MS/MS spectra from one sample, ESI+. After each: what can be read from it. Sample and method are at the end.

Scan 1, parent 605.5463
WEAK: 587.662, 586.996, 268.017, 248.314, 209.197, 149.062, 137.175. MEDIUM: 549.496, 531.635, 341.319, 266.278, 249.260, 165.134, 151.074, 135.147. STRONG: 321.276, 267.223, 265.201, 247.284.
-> Tentative composition C39H73O4+. A better scan would help confirm this. It comes off at 82.9 min.

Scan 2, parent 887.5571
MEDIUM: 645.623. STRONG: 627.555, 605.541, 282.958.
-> Likely the lipid PI 38:4 (C47H83O13P, [M+H]+). A better scan would help confirm this. Confidence 0.72. It comes off at 82.9 min.

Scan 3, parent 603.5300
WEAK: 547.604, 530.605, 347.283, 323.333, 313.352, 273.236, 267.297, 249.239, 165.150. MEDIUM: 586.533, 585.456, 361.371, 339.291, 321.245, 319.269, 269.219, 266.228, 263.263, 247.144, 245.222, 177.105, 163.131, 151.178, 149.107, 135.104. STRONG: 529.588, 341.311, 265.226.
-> Tentative composition C39H71O4+. A better scan would help confirm this. It comes off at 82.9 min.

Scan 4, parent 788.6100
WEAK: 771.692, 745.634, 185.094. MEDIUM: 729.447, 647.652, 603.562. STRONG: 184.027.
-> Tentative composition C44H87NO8P+. A better scan would help confirm this. Confidence 0.52. It comes off at 83.1 min.

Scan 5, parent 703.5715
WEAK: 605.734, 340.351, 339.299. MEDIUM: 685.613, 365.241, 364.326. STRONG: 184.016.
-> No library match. Ranked ion formulas (unconfirmed): C39H80N2O6P+ (62% of fragment height). It comes off at 83.1 min.

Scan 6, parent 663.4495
WEAK: 606.382, 415.887, 398.410, 314.762, 239.905, 166.087. MEDIUM: 551.323 [C34H48O4P+], 383.140 [C22H24O4P+]. STRONG: 495.262 [C30H40O4P+], 439.199 [C26H32O4P+].
-> Likely Tris(2,4-di-tert-butylphenyl)phosphate, CC(C)(C)c1ccc(OP(=O)(Oc2ccc(C(C)(C)C)cc2C(C)(C)C)Oc2ccc(C(C)(C)C)cc2C(C)(C)C)c(C(C)(C)C)c1 or a close isomer (C42H63O4P, [M+H]+). Likely class: Organic phosphoric acids and derivatives. Confidence 0.82. It comes off at 83.3 min.
Structure candidates for C42H63O4P [M+H]+, most likely first: Tris(2,4-di-tert-butylphenyl)phosphate, CC(C)(C)c1ccc(OP(=O)(Oc2ccc(C(C)(C)C)cc2C(C)(C)C)Oc2ccc(C(C)(C)C)cc2C(C)(C)C)c(C(C)(C)C)c1 0.43; tris(3,5-ditert-butylphenyl) phosphate, CC(C)(C)c1cc(OP(=O)(Oc2cc(C(C)(C)C)cc(C(C)(C)C)c2)Oc2cc(C(C)(C)C)cc(C(C)(C)C)c2)cc(C(C)(C)C)c1 0.03; none of these 0.54

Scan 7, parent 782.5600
WEAK: 537.596 [C37H77O+]. MEDIUM: 724.558, 599.629, 523.473, 509.589, 184.018. STRONG: 723.550.
-> A weak lead: PC 34:1, C42H82NO8P, [M+Na]+. A better scan would help confirm this. Confidence 0.52. It comes off at 83.3 min.

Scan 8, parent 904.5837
WEAK: 694.691, 644.840, 606.926. MEDIUM: 819.664, 782.625, 773.578, 768.709, 631.592, 607.612 [C44H79+], 604.547 [C35H74NO6+], 577.573 [C42H73+], 298.965, 287.077. STRONG: 887.835, 605.619 [C41H81O2+], 603.639 [C42H83O+].
-> A weak lead: PI 38:4, C47H83O13P, [M+NH4]+. Confidence 0.58. It comes off at 83.4 min.

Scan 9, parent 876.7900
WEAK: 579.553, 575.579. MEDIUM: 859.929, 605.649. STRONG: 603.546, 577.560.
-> Tentative composition C55H106NO6+. A better scan would help confirm this. It comes off at 83.5 min.

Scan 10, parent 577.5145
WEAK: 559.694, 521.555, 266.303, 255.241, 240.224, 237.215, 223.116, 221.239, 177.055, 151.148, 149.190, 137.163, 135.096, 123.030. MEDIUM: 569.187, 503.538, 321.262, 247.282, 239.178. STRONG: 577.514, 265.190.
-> Tentative composition C37H69O4+. A better scan would help confirm this. It comes off at 83.6 min.

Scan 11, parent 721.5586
WEAK: 677.504, 666.346, 648.534, 611.277, 596.603, 551.280, 469.454, 331.234 [C20H31N2O2+]. MEDIUM: 623.664, 616.620, 605.036, 590.522, 580.554, 578.585 [C38H76NO2+], 561.555, 550.332, 496.498, 185.981, 185.107. STRONG: 704.594, 703.747, 661.543 [C40H74N2O3P+], 606.530, 597.558, 595.414 [C33H60N2O5P+], 184.051.
-> A weak lead: SM 37:4;O2, C42H79N2O6P, [M+H-H2O]+. A better scan would help confirm this. Confidence 0.64. It comes off at 83.8 min.

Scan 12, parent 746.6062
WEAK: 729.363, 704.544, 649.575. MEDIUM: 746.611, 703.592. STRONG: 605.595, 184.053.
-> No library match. Ranked ion formulas (unconfirmed): C49H80NO4+ (69% of fragment height); C42H85NO7P+ (72% of fragment height). It comes off at 83.9 min.

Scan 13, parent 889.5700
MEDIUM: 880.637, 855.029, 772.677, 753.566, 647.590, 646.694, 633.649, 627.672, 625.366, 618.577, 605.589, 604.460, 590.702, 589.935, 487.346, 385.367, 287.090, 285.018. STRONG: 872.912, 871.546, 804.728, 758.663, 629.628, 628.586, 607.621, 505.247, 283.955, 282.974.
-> Tentative composition C47H84O13P+. What was isolated is the M+2 isotope of that ion. It comes off at 83.9 min.

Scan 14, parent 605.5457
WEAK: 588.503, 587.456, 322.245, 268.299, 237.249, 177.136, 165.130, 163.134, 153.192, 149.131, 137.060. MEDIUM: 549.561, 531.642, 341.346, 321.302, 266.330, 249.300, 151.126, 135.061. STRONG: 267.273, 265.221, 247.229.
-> Tentative composition C39H73O4+. A better scan would help confirm this. It comes off at 83.9 min.

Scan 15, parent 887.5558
WEAK: 869.744, 802.543, 603.547. MEDIUM: 645.566, 343.256. STRONG: 627.552, 605.602 [C44H77+], 282.975.
-> A weak lead: PI 38:4, C47H83O13P, [M+H]+. A better scan would help confirm this. Confidence 0.68. It comes off at 84.0 min.

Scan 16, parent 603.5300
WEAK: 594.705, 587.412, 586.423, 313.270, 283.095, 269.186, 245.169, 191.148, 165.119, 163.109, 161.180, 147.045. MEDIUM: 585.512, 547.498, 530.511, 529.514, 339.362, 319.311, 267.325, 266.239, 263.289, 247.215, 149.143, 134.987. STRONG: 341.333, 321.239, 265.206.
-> Tentative composition C39H71O4+. A better scan would help confirm this. It comes off at 84.0 min.

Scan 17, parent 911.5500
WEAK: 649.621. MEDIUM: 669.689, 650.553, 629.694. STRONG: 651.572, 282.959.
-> Likely the lipid PI 38:3 (C47H85O13P, [M+Na]+). A better scan would help confirm this. Confidence 0.86. It comes off at 84.1 min.

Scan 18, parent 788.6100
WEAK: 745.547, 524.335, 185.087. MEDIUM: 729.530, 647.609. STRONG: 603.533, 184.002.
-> Tentative composition C44H87NO8P+. A better scan would help confirm this. It comes off at 84.1 min.

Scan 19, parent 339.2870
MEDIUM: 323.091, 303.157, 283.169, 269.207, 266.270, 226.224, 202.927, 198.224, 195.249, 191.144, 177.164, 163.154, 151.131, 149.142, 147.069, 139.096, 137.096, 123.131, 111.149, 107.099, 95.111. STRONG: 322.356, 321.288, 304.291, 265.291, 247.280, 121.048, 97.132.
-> Ion formula C21H39O3+; adduct and structure open. A better scan would help confirm this. Much of the strong signal is not assigned to this ion. It comes off at 84.2 min.

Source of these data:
Sample origin: Homo sapiens
Mass spectrometer: LTQ Orbitrap Velos
Preparation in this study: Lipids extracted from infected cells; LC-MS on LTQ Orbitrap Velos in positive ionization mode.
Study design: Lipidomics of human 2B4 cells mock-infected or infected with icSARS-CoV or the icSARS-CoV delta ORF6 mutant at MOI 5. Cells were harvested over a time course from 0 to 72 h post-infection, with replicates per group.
This injection: dose: MOI 5; time: 36 h post-infection; treatment: icSARS-CoV delta ORF6 mutant infection; strain: 2B4; material: cells; method: lipidomics, positive ionization, LTQ Orbitrap Velos
Title: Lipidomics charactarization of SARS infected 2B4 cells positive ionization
